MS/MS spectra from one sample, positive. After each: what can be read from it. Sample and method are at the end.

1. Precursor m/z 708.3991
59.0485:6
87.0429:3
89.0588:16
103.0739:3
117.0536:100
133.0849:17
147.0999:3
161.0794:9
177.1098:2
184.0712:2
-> [M+NH4]+ of C30H58O17; a weak lead is COC(=O)COCCOCCOCCOCCOCCOCCOCCOCCOCCOCCOCCOCCOCC(=O)OC or something close to it. Class: Carboxylic acids and derivatives. Confidence 0.52. Eluted at 334 s.
Possible structures for C30H58O17 [M+NH4]+ (probability): 0.41 COC(=O)COCCOCCOCCOCCOCCOCCOCCOCCOCCOCCOCCOCCOCC(=O)OC | 0.30 O=C(O)CCOCCOCCOCCOCCOCCOCCOCCOCCOCCOCCOCCOCCOCCC(=O)O | 0.29 none of these
Assigned peaks: 59.0485: C3H7O+ | 89.0588: C4H9O2+ | 117.0536: C5H9O3+ | 133.0849: C6H13O3+ | 161.0794: C7H13O4+

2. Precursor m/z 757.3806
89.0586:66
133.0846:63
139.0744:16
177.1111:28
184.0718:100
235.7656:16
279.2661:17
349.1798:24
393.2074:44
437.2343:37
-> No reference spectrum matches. No confident formula. Low-mass fragments fit 133.0846 C6H13O3+, 89.0586 C4H9O2+. Eluted at 340 s.

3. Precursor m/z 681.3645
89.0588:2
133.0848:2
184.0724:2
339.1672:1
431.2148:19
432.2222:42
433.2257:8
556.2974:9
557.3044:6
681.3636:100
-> Composition C30H58NaO15+; not identified further. Another ion of the same compound would help confirm this. Eluted at 343 s.

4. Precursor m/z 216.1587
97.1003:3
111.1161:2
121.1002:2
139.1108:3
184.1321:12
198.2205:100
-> Likely formula C11H21NO3 ([M+H]+, ion C11H22NO3+). Eluted at 343 s.

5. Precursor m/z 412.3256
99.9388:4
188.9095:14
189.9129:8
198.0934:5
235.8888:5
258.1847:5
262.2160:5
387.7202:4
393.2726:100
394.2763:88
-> Best ion formula, uncertain: C20H46NO7+. A better scan would help confirm this. Eluted at 345 s.

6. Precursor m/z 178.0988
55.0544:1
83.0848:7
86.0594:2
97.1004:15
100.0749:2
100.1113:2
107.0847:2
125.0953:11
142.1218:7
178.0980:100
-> Tentatively 8-chlorooctanamide, NC(=O)CCCCCCCCl (C8H16ClNO, [M+H]+). Class: Fatty Acyls. Confidence 0.64. Eluted at 345 s.
Possible structures for C8H16ClNO [M+H]+ (probability): 0.64 8-chlorooctanamide, NC(=O)CCCCCCCCl | 0.36 none of these
Assigned peaks: 55.0544: C4H7+ | 83.0848: C6H11+ (C2H6ClNO lost) | 86.0594: C4H8NO+ (C4H9Cl lost) | 97.1004: C7H13+ (CH4ClNO lost) | 100.0749: C5H10NO+ (C3H7Cl lost) | 100.1113: C6H14N+ (C2H3ClO lost) | 142.1218: C8H16NO+ (HCl lost) | 178.0980: precursor

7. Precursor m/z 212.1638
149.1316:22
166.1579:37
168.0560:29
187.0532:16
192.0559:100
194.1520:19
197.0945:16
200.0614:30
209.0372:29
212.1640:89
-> Best ion formula, uncertain: C12H22NO2+. Eluted at 346 s.

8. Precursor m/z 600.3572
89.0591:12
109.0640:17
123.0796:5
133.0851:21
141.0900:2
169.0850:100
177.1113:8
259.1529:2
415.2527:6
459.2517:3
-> Best ion formula, uncertain: C27H54NO13+. Confidence 0.51. Eluted at 348 s.
Assigned peaks: 89.0591: C4H9O2+ | 109.0640: C7H9O+ | 123.0796: C8H11O+ | 133.0851: C6H13O3+ | 169.0850: C9H13O3+ | 177.1113: C8H17O4+

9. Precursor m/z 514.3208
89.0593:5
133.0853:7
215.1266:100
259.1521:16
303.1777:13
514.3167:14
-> Likely formula C23H44O11 ([M+NH4]+, ion C23H48NO11+). Confidence 0.88. Eluted at 350 s.
Possible structures for C23H44O11 [M+NH4]+ (probability): 0.15 O=C(O)CCCCCCCC(=O)OCCOCCOCCOCCOCCOCCOCCO (in silico) | 0.07 O=C(CCCCCCCC(=O)OCCOCCOCCOCCO)OCCOCCOCCO (in silico) | 0.78 none of these
Assigned peaks: 89.0593: C4H9O2+ | 133.0853: C6H13O3+ | 215.1266: C11H19O4+ | 259.1521: C13H23O5+ | 514.3167: precursor

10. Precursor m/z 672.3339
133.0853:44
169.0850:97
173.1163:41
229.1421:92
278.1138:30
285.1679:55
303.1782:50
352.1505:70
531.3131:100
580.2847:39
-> Best ion formula, uncertain: C29H55NO14P+. Confidence 0.71. Eluted at 352 s.
Assigned peaks: 133.0853: C6H13O3+ | 169.0850: C9H13O3+ | 173.1163: C9H17O3+ | 229.1421: C12H21O4+ | 278.1138: C11H21NO5P+ | 285.1679: C15H25O5+ | 303.1782: C15H27O6+ | 352.1505: C14H27NO7P+ | 531.3131: C27H47O10+ | 580.2847: C26H47NO11P+ (C3H8O3 lost)

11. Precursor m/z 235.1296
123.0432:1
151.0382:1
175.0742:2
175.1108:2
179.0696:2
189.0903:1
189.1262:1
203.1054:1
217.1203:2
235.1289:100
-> Best ion formula, uncertain: C12H20NaO3+. A better scan would help confirm this. Eluted at 355 s.

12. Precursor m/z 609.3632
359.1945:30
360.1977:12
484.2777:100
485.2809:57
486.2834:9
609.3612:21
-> Best ion formula, uncertain: C34H49N4O6+. Class: Tetrapyrroles and derivatives. Confidence 0.66. Eluted at 363 s.
Assigned peaks: 359.1945: C20H27N2O4+ | 484.2777: C27H38N3O5+ | 609.3612: precursor

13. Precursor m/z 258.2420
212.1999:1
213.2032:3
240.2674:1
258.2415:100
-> Best ion formula, uncertain: C15H32NO2+. A better scan would help confirm this. Eluted at 372 s.

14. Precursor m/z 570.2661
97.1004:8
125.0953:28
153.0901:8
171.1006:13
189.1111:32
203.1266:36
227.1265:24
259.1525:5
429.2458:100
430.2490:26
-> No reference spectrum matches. No confident formula. Losses from the precursor: C2H8NO4P to 429.2458. Low-mass fragments fit 171.1006 C9H15O3+, 153.0901 C9H13O2+, 125.0953 C8H13O+, 97.1004 C7H13+. Eluted at 372 s.

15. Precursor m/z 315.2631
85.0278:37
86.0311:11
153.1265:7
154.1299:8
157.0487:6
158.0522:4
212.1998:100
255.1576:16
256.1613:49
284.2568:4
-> Best ion formula, uncertain: C17H35N2O3+. Confidence 0.63. Eluted at 373 s.
Assigned peaks: 85.0278: C4H5O2+ | 153.1265: C10H17O+ | 212.1998: C13H26NO+

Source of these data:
Source given for the study: environmental samples
MS platform: LTQ Orbitrap Elite
Material: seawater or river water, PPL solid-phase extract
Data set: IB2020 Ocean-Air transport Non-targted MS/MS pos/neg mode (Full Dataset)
